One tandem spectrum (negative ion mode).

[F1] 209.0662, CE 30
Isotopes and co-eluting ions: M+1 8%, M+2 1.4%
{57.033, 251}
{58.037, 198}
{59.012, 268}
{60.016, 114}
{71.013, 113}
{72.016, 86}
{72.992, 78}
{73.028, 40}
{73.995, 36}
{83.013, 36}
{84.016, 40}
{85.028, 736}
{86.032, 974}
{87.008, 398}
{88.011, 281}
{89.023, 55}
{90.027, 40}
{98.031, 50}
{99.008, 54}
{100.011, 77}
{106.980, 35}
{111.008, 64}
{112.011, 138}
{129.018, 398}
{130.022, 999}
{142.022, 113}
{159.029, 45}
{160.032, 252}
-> Ion formula C7H13O7-; adduct and structure open. A better scan would help confirm this. Some main peaks are unassigned, so the spectrum may be mixed. It comes off at 8.0 min.

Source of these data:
Source: Arabidopsis thaliana
MS platform: Thermo Q Exactive HF hybrid Orbitrap
Material: plant tissue
Method: HILIC amide, negative mode
Project: Arabidopsis Nit1 knockout metabolomics
